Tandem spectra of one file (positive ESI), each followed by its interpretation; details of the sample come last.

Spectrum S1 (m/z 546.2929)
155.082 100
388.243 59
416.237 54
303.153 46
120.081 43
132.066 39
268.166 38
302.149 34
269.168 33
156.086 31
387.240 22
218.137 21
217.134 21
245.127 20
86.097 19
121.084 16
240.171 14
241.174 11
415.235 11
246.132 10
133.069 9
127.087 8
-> Ion C27H40N5O7+, likely [M+H]+ of C27H39N5O7; structure open. A better scan would help confirm this. (p = 0.91). It comes off at 2.6 min.

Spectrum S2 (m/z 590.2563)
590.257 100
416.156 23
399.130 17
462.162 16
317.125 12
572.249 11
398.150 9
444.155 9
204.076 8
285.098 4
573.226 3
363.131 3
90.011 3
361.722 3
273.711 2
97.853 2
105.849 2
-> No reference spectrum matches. No confident formula. Mass differences fit H2O to 572.249. It comes off at 2.6 min.

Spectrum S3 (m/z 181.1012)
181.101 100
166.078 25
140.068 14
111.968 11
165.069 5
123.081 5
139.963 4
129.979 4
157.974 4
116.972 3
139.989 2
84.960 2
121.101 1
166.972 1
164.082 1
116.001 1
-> Tentative composition C14H13+. It comes off at 3.6 min.

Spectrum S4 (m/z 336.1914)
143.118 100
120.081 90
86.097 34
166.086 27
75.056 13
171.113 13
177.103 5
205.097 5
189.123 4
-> Tentatively Gly-Leu-Phe, CC(C)CC(NC(=O)CN)C(=O)NC(Cc1ccccc1)C(=O)O or a related isomer (C17H25N3O4, [M+H]+). (p = 0.51). It comes off at 2.5 min.
Structure candidates for C17H25N3O4 [M+H]+, most likely first: Gly-Leu-Phe, CC(C)CC(NC(=O)CN)C(=O)NC(Cc1ccccc1)C(=O)O (0.29) | Gly-Phe-Leu, CC(C)CC(NC(=O)C(Cc1ccccc1)NC(=O)CN)C(=O)O (0.05) | Gly-Phe-Ile, CCC(C)C(NC(=O)C(Cc1ccccc1)NC(=O)CN)C(=O)O (0.05) | Gly-Ile-Phe, CCC(C)C(NC(=O)CN)C(=O)NC(Cc1ccccc1)C(=O)O (0.05) | none of these (0.56)

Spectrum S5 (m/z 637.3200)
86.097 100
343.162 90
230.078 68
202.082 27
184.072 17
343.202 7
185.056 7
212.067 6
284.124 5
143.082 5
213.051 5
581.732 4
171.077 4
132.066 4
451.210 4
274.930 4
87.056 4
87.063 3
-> Fragments: 343.202 C20H27N2O3+, 230.078 C8H12N3O5+, 212.067 C8H10N3O4+, 202.082 C7H12N3O4+, 184.072 C7H10N3O3+, 86.097 C5H12N+. Ion C29H45N6O10+, likely [M+H]+ of C29H44N6O10; structure open. (p = 0.89). It comes off at 2.4 min.

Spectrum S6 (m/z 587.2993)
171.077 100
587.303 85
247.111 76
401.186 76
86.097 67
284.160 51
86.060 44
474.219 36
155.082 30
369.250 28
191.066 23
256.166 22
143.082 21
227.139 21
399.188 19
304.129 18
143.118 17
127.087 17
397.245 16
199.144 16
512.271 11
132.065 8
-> Ion C25H43N6O10+, likely [M+H]+ of C25H42N6O10; structure open. A better scan would help confirm this. (p = 0.84). It comes off at 2.0 min.

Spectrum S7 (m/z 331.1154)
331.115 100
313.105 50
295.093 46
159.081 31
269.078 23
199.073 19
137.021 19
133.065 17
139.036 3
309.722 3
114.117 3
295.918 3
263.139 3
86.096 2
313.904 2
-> Fragments: 313.105 C16H18NaO5+, 269.078 C14H14NaO4+, 159.081 C11H11O+. Ion C16H20NaO6+, likely [M+Na]+ of C16H20O6; structure open. (p = 0.73). It comes off at 2.4 min.

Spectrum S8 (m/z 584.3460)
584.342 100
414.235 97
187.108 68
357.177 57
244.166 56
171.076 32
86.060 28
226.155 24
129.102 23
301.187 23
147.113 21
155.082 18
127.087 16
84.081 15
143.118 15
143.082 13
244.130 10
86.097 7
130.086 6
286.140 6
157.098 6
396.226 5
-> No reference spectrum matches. No confident formula. Small ions: 86.097 C5H12N+, 86.060 C4H8NO+, 84.081 C5H10N+. Possible markers: 84.081 (lysine or pipecolate immonium). It comes off at 0.7 min.

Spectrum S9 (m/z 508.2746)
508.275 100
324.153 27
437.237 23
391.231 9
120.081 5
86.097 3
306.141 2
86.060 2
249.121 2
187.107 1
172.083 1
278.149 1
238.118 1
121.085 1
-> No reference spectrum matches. No confident formula. Small ions: 120.081 C8H10N+, 86.097 C5H12N+, 86.060 C4H8NO+. Possible markers: 120.081 (phenylalanine immonium). It comes off at 2.2 min.

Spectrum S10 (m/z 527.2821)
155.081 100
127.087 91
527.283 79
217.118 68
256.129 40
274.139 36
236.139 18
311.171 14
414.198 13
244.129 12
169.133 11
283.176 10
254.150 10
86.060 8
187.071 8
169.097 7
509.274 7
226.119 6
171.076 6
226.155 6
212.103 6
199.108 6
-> Main product ions: 155.081 C7H11N2O2+, 127.087 C6H11N2O+. Ion C23H39N6O8+, likely [M+H]+ of C23H38N6O8; structure open. (p = 0.90). It comes off at 1.2 min.
Structure candidates for C23H38N6O8 [M+H]+, most likely first: CC(C)C(NC(=O)C1CCCN1C(=O)CN)C(=O)NCC(=O)N1CCCC1C(=O)NC(C(=O)O)C(C)O (in silico) (0.11) | none of these (0.89)

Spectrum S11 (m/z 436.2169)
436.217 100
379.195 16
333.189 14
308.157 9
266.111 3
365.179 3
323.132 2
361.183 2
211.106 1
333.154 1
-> Fragments: 365.179 C15H26N4NaO5+, 361.183 C16H26N4NaO4+, 333.189 C15H26N4NaO3+, 323.132 C12H20N4NaO5+, 211.106 C8H16N2NaO3+. Tentatively CCC(C)C(N)C(=O)N1CCCC1C(=O)NC(C)C(=O)NCC(=O)NCC(=O)O or a related isomer (C18H31N5O6, [M+Na]+). Likely class: Polypeptides. (p = 0.51). It comes off at 1.2 min.

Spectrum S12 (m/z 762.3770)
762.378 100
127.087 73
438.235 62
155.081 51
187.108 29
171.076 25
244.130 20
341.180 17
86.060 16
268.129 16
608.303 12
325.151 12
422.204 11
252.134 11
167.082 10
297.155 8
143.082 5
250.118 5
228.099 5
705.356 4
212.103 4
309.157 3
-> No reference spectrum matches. No confident formula. Small ions: 171.076 C7H11N2O3+, 86.060 C4H8NO+. It comes off at 1.7 min.

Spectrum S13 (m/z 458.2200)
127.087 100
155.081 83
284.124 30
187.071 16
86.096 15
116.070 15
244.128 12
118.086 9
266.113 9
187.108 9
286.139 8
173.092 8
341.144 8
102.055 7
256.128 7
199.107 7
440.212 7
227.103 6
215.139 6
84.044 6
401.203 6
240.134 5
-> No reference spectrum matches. No confident formula. Small ions: 118.086 C5H12NO2+, 116.070 C5H10NO2+, 102.055 C4H8NO2+, 86.096 C5H12N+, 84.044 C4H6NO+. Possible markers: 86.096 (leucine or isoleucine immonium). It comes off at 1.0 min.

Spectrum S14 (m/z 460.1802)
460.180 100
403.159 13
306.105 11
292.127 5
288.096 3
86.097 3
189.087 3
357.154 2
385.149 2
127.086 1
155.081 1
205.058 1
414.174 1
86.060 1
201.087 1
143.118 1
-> Ion C19H27N5NaO7+, likely [M+Na]+ of C19H27N5O7; structure open. This ion alone may not settle the call. (p = 0.86). It comes off at 0.8 min.

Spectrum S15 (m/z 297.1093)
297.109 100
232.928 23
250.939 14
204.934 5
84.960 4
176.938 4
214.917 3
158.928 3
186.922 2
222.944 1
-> The ion is C16H18NaO4+. This ion alone may not settle the call. It comes off at 3.9 min.

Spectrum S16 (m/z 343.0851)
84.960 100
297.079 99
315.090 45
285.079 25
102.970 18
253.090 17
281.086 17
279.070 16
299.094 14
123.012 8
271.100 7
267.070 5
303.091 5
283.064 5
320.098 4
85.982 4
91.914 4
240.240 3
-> Reads as calcium adduct ion (CaC17H19O5+). (p = 0.76). It comes off at 4.0 min.

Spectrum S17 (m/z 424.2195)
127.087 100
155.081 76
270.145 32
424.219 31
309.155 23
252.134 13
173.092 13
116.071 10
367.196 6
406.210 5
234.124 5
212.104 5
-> Fragments: 155.081 C7H11N2O2+, 127.087 C6H11N2O+. Likely NCC(=O)N1CCCC1C(=O)N1CCCC1C(=O)NCC(=O)N1CCCC1C(=O)O or a close isomer (C19H29N5O6, [M+H]+). (p = 0.74). It comes off at 0.9 min.
Structure candidates for C19H29N5O6 [M+H]+, most likely first: NCC(=O)N1CCCC1C(=O)N1CCCC1C(=O)NCC(=O)N1CCCC1C(=O)O (0.74) | none of these (0.26)

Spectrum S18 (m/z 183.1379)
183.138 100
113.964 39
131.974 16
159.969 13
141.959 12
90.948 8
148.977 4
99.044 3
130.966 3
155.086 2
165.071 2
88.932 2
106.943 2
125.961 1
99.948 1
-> Ion C11H19O2+, likely [M+H]+ of C11H18O2; structure open. It comes off at 3.5 min.

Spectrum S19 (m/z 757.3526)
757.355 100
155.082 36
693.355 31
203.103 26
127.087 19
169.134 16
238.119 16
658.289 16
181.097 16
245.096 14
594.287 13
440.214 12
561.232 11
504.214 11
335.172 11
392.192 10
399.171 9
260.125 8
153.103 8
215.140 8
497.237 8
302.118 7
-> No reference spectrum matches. Ranked ion formulas (unconfirmed): C39H53N2O13+ 0.10. It comes off at 1.6 min.

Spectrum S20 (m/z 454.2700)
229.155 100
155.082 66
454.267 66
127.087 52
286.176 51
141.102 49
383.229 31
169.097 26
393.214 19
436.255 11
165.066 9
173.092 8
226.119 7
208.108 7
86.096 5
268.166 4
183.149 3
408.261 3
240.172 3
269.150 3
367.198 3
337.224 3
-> Assigned ions: 383.229 C18H31N4O5+, 286.176 C13H24N3O4+, 229.155 C11H21N2O3+, 155.082 C7H11N2O2+, 141.102 C7H13N2O+, 127.087 C6H11N2O+. Ion C21H36N5O6+, likely [M+H]+ of C21H35N5O6; structure open. (p = 0.81). It comes off at 2.0 min.

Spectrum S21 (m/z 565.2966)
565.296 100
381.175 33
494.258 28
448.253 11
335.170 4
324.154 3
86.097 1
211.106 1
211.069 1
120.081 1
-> Ion C24H42N6NaO8+, likely [M+Na]+ of C24H42N6O8; structure open. (p = 0.75). It comes off at 2.3 min.

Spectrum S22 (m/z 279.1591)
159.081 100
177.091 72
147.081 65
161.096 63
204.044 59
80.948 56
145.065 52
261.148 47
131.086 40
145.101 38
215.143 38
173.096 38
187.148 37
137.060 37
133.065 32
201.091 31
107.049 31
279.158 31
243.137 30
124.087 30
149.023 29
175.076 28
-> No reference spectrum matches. No confident formula. Mass differences fit H2O to 261.148, 2 H2O to 243.137, CH2O2 + H2O to 215.143. Small ions: 145.101 C11H13+, 131.086 C10H11+. It comes off at 2.7 min.

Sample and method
Sample origin: Pseudomonas sp. 1606
Mass spectrometer: Q Exactive
Study design: Interaction between Pseudomonas sp. 1606 and Bacillus velezensis FZB42 grown on solid KB medium. Monocultures, co-cultures with FZB42 and mutants, and interaction areas were sampled at 24 h and 48 h.
Preparation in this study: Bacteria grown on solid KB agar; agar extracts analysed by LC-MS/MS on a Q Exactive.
Sample: time: 48 h
Data set: Pseud Bac interaction
Accession: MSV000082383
